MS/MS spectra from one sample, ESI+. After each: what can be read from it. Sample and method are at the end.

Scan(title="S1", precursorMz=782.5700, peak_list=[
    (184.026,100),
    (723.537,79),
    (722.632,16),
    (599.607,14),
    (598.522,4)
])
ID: Best ion formula, uncertain: C44H81NO8P+. This scan alone may not settle the call. Much of the strong signal is not assigned to this ion. Retention time: 18.8 min.

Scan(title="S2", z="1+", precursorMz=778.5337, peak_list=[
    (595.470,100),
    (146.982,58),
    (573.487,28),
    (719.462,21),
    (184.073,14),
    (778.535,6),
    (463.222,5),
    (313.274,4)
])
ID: Best ion formula, uncertain: C42H78NNaO8P+. Class: Glycerophospholipids. Retention time: 17.7 min.
Assigned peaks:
- 778.535 C42H78NNaO8P+ precursor
- 719.462 C39H69NaO8P+ loss of C3H9N
- 573.487 C37H65O4+
- 463.222 C23H37NaO6P+
- 146.982 C2H5NaO4P+

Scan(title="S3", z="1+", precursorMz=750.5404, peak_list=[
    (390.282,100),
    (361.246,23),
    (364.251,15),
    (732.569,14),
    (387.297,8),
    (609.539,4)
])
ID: Best ion formula, uncertain: C43H77NO7P+. This scan alone may not settle the call. Retention time: 20.1 min.

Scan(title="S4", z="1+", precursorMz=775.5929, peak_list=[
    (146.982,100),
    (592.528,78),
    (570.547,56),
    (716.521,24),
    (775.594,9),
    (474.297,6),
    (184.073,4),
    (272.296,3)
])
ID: Best ion formula, uncertain: C42H84N2O8P+. Class: Glycerophospholipids. This scan alone may not settle the call. Retention time: 19.1 min.
Assigned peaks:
- 775.594 C42H84N2O8P+ precursor
- 716.521 C39H75NO8P+ loss of C3H9N
- 592.528 C37H70NO4+
- 570.547 C35H72NO4+
- 474.297 C24H45NO6P+

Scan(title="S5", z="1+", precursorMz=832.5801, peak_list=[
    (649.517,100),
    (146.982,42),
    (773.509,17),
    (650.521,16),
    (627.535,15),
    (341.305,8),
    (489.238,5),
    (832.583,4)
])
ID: A weak lead: PC 38:4, C46H84NO8P, [M+Na]+. Retention time: 20.4 min.
Assigned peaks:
- 832.583 C46H84NNaO8P+ precursor
- 773.509 C43H75NaO8P+ loss of C3H9N
- 627.535 C41H71O4+
- 489.238 C25H39NaO6P+
- 341.305 C21H41O3+
- 146.982 C2H5NaO4P+

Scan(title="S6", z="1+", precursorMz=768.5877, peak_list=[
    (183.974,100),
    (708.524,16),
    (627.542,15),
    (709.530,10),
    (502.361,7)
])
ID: Best ion formula, uncertain: C44H83NO7P+. Much of the strong signal is not assigned to this ion. Retention time: 19.9 min.

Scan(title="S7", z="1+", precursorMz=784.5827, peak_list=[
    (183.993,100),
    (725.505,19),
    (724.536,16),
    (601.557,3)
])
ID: Best ion formula, uncertain: C44H83NO8P+. This scan alone may not settle the call. Retention time: 20.0 min.

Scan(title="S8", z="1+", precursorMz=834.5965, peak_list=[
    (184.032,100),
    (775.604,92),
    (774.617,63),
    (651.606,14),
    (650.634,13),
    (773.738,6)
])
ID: Best ion formula, uncertain: C48H85NO8P+. This scan alone may not settle the call. Retention time: 19.5 min.
Assigned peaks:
- 651.606 C45H79O2+

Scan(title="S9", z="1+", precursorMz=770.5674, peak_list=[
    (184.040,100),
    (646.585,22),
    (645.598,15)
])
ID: Best ion formula, uncertain: C43H81NO8P+. Retention time: 17.9 min.
Assigned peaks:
- 184.040 C11H6NO2+

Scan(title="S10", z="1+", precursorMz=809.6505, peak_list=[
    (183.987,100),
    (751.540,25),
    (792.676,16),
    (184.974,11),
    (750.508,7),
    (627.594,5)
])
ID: Best ion formula, uncertain: C47H90N2O6P+. This scan alone may not settle the call. Retention time: 20.9 min.

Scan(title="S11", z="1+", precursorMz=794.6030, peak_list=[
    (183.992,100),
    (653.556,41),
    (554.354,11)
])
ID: Probably PC 38:3, C46H86NO8P, as [M+H-H2O]+. Retention time: 20.8 min.
Assigned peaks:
- 183.992 C7H5O4P+•

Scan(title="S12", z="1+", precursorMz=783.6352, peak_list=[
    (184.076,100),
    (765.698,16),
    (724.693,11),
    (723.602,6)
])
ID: Probably SM 40:3;O2, C45H87N2O6P, as [M+H]+. Retention time: 20.4 min.
Assigned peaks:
- 184.076 C12H10NO+

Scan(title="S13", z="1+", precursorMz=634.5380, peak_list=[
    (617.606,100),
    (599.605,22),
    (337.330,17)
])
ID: Likely inorganic or metal-containing ion. Retention time: 21.2 min.

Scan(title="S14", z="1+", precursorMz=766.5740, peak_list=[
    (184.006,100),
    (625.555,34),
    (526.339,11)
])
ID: Best ion formula, uncertain: C44H81NO7P+. This scan alone may not settle the call. Retention time: 19.3 min.

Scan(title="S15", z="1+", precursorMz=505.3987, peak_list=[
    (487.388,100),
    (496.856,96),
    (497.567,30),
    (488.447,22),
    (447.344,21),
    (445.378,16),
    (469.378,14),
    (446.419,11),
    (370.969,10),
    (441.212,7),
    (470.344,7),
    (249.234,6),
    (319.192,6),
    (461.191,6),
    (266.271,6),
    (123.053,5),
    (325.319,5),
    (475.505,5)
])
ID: Best ion formula, uncertain: C30H53N2O4+. Retention time: 17.8 min.

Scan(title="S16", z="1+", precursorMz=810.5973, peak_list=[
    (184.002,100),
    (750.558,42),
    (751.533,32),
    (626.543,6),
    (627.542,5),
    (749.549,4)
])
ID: Probably PC 38:4, C46H84NO8P, as [M+H]+. This scan alone may not settle the call. Retention time: 20.6 min.

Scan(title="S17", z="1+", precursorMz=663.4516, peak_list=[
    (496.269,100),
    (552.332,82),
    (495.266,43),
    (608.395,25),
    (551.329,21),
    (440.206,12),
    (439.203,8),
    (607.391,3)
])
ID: Likely Tris(2,4-di-tert-butylphenyl)phosphate, CC(C)(C)c1ccc(OP(=O)(Oc2ccc(C(C)(C)C)cc2C(C)(C)C)Oc2ccc(C(C)(C)C)cc2C(C)(C)C)c(C(C)(C)C)c1 (C42H63O4P, [M+H]+). Retention time: 20.9 min.

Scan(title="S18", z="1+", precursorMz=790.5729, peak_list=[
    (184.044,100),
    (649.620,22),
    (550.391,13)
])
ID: Best ion formula, uncertain: C46H81NO7P+. Retention time: 18.9 min.

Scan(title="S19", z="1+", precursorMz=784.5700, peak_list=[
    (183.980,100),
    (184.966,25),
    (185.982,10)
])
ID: A weak lead: PC 34:1, C42H82NO8P, [M+Na]+. What was isolated is the M+2 isotope of that ion. Retention time: 18.5 min.

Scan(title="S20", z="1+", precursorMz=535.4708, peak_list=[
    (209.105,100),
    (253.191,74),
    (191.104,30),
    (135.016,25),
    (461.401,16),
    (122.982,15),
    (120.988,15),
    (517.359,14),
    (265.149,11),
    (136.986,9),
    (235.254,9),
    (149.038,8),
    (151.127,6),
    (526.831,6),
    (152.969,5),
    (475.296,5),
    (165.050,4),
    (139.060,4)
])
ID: Ion formula C34H63O4+; adduct and structure open. This scan alone may not settle the call. Much of the strong signal is not assigned to this ion. Retention time: 17.8 min.

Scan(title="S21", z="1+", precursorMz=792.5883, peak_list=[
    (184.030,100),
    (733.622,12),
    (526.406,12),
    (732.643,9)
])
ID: Best ion formula, uncertain: C46H83NO7P+. This scan alone may not settle the call. Retention time: 19.6 min.

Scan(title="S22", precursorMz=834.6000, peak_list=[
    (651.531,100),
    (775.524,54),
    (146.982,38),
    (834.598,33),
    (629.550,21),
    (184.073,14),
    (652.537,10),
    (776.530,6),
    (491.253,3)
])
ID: Best ion formula, uncertain: C46H86NNaO8P+. Class: Glycerophospholipids. Retention time: 21.2 min.
Assigned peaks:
- 834.598 C46H86NNaO8P+ precursor
- 775.524 C43H77NaO8P+ loss of C3H9N
- 629.550 C41H73O4+
- 146.982 C2H5NaO4P+

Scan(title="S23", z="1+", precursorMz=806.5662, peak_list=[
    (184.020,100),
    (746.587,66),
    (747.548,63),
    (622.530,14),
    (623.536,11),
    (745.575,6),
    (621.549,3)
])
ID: Best ion formula, uncertain: C46H81NO8P+. This scan alone may not settle the call. Retention time: 17.4 min.

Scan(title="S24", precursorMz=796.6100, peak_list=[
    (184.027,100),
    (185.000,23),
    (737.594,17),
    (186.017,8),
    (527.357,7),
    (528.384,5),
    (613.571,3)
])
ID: Best ion formula, uncertain: C46H85NO7P+. What was isolated is the M+2 isotope of that ion. Retention time: 21.2 min.

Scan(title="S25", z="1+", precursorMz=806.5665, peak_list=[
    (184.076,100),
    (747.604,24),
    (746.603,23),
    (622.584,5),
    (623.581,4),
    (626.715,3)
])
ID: C46H81NO8P+; most likely C46H80NO8P as [M+H]+. No structure assigned. Class: Glycerophospholipids. Retention time: 17.7 min.
Assigned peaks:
- 184.076 C12H10NO+

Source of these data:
MS platform: LTQ Velos ETD
Run type: pooled QC
Method: LC-MS/MS lipidomics positive mode
Project: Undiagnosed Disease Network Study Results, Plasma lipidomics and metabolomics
